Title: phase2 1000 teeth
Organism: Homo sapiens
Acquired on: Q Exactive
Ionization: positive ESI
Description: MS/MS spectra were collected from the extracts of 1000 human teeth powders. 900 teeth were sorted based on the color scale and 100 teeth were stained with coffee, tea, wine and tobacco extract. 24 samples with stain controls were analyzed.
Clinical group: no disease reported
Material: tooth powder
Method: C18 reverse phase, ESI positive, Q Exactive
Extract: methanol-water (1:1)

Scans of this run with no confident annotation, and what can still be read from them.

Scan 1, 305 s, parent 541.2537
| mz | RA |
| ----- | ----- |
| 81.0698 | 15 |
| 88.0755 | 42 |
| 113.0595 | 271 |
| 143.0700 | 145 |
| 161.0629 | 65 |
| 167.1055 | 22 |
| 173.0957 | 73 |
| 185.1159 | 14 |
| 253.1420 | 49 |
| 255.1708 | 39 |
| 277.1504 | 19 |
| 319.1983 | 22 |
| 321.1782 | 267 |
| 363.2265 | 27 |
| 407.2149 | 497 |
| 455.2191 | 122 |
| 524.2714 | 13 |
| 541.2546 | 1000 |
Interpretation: Low-mass fragments fit 143.0700 C7H11O3+, 113.0595 C6H9O2+, 88.0755 C4H10NO+.

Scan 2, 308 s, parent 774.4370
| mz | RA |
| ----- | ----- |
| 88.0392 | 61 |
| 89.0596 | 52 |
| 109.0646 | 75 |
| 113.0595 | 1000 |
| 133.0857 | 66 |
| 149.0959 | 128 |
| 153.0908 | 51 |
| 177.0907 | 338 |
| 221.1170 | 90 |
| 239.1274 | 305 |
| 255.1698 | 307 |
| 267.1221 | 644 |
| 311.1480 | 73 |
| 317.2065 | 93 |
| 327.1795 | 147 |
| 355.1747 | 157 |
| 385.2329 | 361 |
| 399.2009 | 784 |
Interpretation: Low-mass fragments fit 149.0959 C10H13O+, 133.0857 C6H13O3+, 113.0595 C6H9O2+, 109.0646 C7H9O+, 89.0596 C4H9O2+, 88.0392 C3H6NO2+.

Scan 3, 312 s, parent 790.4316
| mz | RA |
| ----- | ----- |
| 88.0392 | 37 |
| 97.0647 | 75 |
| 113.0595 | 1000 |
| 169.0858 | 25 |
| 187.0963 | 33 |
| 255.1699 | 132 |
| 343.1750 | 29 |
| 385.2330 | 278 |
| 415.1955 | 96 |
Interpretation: Low-mass fragments fit 113.0595 C6H9O2+, 97.0647 C6H9O+.

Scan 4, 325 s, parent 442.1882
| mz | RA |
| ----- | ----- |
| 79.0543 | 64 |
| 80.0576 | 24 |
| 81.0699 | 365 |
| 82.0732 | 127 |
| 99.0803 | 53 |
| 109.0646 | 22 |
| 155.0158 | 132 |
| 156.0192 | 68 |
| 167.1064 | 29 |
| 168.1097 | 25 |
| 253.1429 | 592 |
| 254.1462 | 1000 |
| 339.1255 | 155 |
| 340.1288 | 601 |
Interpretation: The ion is C21H32NO7S+. A better scan would help confirm this. Much of the strong signal is not assigned to this ion.

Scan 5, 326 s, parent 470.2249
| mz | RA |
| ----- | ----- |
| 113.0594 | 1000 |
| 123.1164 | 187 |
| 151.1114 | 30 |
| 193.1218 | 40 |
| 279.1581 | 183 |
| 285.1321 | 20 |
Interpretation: Low-mass fragments fit 123.1164 C9H15+. Candidate ion formulas, none certain: C23H33N3NaO6+ 0.09.

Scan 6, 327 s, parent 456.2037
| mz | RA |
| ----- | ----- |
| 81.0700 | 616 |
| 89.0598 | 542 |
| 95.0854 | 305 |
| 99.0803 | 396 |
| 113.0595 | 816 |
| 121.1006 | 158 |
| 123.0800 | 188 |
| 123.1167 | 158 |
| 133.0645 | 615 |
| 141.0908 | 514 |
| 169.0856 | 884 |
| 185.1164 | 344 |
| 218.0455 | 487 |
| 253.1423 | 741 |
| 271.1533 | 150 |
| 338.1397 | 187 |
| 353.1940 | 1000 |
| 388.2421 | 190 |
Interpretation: Candidate ion formulas, none certain: C22H34NO7S+ 0.80. If C22H34NO7S+: main product ions: 353.1940 C19H29O6+, 338.1397 C20H20NO4+, 271.1533 C14H23O5+, 253.1423 C14H21O4+, 218.0455 C11H8NO4+, 185.1164 C10H17O3+, 169.0856 C9H13O3+, 141.0908 C8H13O2+, 133.0645 C9H9O+, 123.1167 C9H15+, 123.0800 C8H11O+, 121.1006 C9H13+, 113.0595 C6H9O2+, 99.0803 C6H11O+, 95.0854 C7H11+, 89.0598 C4H9O2+, 81.0700 C6H9+.

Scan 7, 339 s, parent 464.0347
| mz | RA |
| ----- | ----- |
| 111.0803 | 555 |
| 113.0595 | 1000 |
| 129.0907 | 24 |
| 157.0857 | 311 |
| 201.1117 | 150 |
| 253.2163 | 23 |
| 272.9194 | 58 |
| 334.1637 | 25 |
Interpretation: Low-mass fragments fit 157.0857 C8H13O3+, 113.0595 C6H9O2+, 111.0803 C7H11O+. Candidate ion formulas, none certain: C12H20NO14P2+ 0.18.

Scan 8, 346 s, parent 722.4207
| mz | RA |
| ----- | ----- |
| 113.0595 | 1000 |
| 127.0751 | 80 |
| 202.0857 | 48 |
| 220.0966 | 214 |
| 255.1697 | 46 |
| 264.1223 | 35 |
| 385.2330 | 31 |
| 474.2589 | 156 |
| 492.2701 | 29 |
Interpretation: Low-mass fragments fit 127.0751 C7H11O2+, 113.0595 C6H9O2+. Candidate ion formulas, none certain: C35H65NO12P+ 0.43.

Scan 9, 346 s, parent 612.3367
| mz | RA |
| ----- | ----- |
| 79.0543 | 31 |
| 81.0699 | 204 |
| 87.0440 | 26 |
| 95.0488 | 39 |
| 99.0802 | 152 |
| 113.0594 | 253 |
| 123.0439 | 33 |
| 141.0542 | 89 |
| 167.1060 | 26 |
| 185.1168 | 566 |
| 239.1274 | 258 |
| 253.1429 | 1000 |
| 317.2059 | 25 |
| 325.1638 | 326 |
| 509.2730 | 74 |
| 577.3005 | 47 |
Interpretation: Candidate ion formulas, none certain: C31H50NO11+ 0.73. Top candidate: [M+NH4]+ of C31H46O11. If C31H50NO11+: main product ions: 577.3005 C31H45O10+, 509.2730 C27H41O9+, 325.1638 C17H25O6+, 253.1429 C14H21O4+, 239.1274 C13H19O4+, 185.1168 C10H17O3+, 141.0542 C7H9O3+, 113.0594 C6H9O2+, 99.0802 C6H11O+, 81.0699 C6H9+.

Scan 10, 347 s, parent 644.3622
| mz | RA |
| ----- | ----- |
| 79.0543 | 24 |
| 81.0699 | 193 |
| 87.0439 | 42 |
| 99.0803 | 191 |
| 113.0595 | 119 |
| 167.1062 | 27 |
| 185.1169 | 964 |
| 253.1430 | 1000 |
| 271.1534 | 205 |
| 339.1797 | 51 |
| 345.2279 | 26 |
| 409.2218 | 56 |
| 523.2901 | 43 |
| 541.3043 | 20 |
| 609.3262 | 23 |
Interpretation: Candidate ion formulas, none certain: C32H54NO12+ 0.64. Top candidate: [M+NH4]+ of C32H50O12. If C32H54NO12+: main product ions: 523.2901 C28H43O9+, 409.2218 C22H33O7+, 339.1797 C18H27O6+, 271.1534 C14H23O5+, 253.1430 C14H21O4+, 185.1169 C10H17O3+, 113.0595 C6H9O2+, 99.0803 C6H11O+, 87.0439 C4H7O2+, 81.0699 C6H9+.

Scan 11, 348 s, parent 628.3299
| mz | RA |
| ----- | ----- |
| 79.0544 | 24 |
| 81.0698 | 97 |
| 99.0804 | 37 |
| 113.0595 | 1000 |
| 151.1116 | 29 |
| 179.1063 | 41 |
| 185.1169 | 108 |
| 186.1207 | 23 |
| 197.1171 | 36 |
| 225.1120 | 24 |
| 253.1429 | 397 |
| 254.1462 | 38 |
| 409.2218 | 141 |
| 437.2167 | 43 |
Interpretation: Low-mass fragments fit 113.0595 C6H9O2+, 81.0698 C6H9+.

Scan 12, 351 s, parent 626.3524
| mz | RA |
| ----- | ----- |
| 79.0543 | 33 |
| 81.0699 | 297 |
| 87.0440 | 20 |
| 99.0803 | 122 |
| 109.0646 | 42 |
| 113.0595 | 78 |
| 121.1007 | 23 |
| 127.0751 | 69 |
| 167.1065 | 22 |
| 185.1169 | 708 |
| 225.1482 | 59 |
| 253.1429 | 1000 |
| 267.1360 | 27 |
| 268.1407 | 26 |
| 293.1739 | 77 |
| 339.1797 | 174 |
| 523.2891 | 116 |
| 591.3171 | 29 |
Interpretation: Candidate ion formulas, none certain: C32H52NO11+ 0.65. Top candidate: [M+NH4]+ of C32H48O11. If C32H52NO11+: fragment formulas: 523.2891 C28H43O9+, 339.1797 C18H27O6+, 293.1739 C17H25O4+, 253.1429 C14H21O4+, 225.1482 C13H21O3+, 185.1169 C10H17O3+, 127.0751 C7H11O2+, 113.0595 C6H9O2+, 109.0646 C7H9O+, 99.0803 C6H11O+, 81.0699 C6H9+.

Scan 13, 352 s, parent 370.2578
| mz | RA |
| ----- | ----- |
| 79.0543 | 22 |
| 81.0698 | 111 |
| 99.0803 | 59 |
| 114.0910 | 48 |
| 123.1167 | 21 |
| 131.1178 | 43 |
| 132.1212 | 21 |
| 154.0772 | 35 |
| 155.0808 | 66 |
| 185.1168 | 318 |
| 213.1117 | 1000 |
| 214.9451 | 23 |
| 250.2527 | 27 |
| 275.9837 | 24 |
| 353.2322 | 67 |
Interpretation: Ion formula probably C20H36NO5+. Confidence 0.88.
Fragment ions: 81.0698: C6H9+ | 99.0803: C6H11O+ | 114.0910: C6H12NO+ | 185.1168: C10H17O3+ (loss of C10H19NO2) | 213.1117: C11H17O4+ (loss of C9H19NO) | 353.2322: C20H33O5+ (loss of NH3)

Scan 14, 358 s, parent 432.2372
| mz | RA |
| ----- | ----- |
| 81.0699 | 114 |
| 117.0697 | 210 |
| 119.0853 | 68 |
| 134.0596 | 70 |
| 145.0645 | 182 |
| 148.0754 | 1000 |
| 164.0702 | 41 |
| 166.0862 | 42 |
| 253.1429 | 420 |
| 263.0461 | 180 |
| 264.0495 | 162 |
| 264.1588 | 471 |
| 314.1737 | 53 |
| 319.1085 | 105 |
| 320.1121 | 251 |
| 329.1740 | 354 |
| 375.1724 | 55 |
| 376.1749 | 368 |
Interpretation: Ion formula probably C24H34NO6+. Confidence 0.83.
Fragment ions: 81.0699: C6H9+ | 117.0697: C9H9+ | 119.0853: C9H11+ | 134.0596: C8H8NO+ | 145.0645: C10H9O+ | 148.0754: C9H10NO+ | 164.0702: C9H10NO2+ | 166.0862: C9H12NO2+ | 253.1429: C14H21O4+ (loss of C10H13NO2) | 264.0495: C12H10NO6+ (loss of C12H24) | 264.1588: C15H22NO3+ (loss of C9H12O3) | 314.1737: C19H24NO3+ (loss of C5H10O3) | 320.1121: C16H18NO6+ (loss of C8H16) | 329.1740: C20H25O4+ (loss of C4H9NO2) | 376.1749: C20H26NO6+ (loss of C4H8)

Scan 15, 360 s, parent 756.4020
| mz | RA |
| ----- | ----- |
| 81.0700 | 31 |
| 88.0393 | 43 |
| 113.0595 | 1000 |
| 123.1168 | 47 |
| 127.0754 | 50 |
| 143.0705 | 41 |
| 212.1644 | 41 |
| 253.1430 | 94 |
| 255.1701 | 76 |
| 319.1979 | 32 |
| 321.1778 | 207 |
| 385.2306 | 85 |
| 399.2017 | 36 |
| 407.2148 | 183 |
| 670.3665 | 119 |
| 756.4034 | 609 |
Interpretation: Low-mass fragments fit 127.0754 C7H11O2+, 113.0595 C6H9O2+.
